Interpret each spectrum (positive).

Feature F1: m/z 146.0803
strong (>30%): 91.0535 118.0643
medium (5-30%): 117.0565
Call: Tentative composition C6H12NO3+. Some main peaks are unassigned, so the spectrum may be mixed. RT = 399 s

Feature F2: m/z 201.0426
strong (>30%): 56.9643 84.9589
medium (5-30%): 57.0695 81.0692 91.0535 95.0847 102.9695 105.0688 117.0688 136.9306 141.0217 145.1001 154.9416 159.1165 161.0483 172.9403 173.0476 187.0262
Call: Probably not a sample metabolite as such: calcium adduct ion, CaC7H13O4+. RT = 399 s

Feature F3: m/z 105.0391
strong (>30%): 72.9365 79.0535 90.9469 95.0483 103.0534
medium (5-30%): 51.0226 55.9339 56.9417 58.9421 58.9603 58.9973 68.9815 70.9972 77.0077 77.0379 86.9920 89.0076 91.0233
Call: Losses from the precursor: C2H4 to 77.0077, C2H6O to 58.9973. No confident formula. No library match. RT = 399 s

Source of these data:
Sample origin: Homo sapiens
Acquired on: Orbitrap Fusion Lumos
Study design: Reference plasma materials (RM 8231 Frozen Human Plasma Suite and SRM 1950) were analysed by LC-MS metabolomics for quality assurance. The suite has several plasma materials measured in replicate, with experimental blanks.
Extract: cold ethanol protein precipitation
Group: suite 2 material B
Method: C18 HSS T3, positive mode
Material: plasma (NIST RM 8231 suite)
Data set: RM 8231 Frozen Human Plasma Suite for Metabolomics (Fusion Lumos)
